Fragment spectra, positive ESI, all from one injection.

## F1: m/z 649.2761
Big peaks (> 25 %): [177.0551 [C10H9O3+], 265.1544 [C14H21N2O3+], 167.0710 [C9H11O3+]]
Mid-size peaks (5–25 %): [231.0665 [C13H11O4+], 178.0567, 145.0294, 207.0668, 116.0710 [C5H10NO2+], 248.1269 [C14H18NO3+], 387.1899 [C21H27N2O5+]]
Assignment: C35H41N2O10+; most likely C35H40N2O10 as [M+H]+. No structure assigned. A better scan would help confirm this. tR 258 s.

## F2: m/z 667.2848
Big peaks (> 25 %): [177.0545 [C10H9O3+]]
Mid-size peaks (5–25 %): [209.0782, 145.0278 [C9H5O2+], 178.0574, 210.0884, 165.0905 [C10H13O2+]]
Small peaks (≤ 5 %): [201.0562, 205.1225 [C13H17O2+], 180.0791, 265.1615]
Assignment: Ion formula probably C35H43N2O11+. tR 257 s.

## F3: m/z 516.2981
Big peaks (> 25 %): [177.0548 [C10H9O3+], 126.0226 [C2H8NO3S+], 145.0285 [C9H5O2+]]
Mid-size peaks (5–25 %): [178.0563, 208.0637 [C7H14NO4S+], 337.2480, 227.1417 [C16H19O+], 462.2684 [C26H40NO4S+ (loss of 3 H2O)], 209.1360 [C13H21S+], 146.0316]
Assignment: Tentatively Taurocholic acid, CC(CCC(=O)NCCS(=O)(=O)O)C1CCC2C3C(O)CC4CC(O)CCC4(C)C3CC(O)C12C or a related isomer (C26H45NO7S, [M+H]+). tR 260 s.
Chance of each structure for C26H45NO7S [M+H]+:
CC(CCC(=O)NCCS(=O)(=O)O)C1CCC2C3(O)CCC4CC(O)CCC4(C)C3CC(O)C12C, p=0.08
CC(CCC(=O)NCCS(=O)(=O)O)C1CCC2C3CC(O)C4CC(O)CCC4(C)C3CC(O)C12C, p=0.06
Taurocholic acid, CC(CCC(=O)NCCS(=O)(=O)O)C1CCC2C3C(O)CC4CC(O)CCC4(C)C3CC(O)C12C, p=0.04
none of these, p=0.82

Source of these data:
Species: Mus musculus
Acquired on: maXis
Preparation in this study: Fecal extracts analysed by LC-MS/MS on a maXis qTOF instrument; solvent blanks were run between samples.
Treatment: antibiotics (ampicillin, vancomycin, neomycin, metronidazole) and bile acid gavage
Time: week 1
Material: feces
Method: maXis qTOF, LC-MS/MS
Study: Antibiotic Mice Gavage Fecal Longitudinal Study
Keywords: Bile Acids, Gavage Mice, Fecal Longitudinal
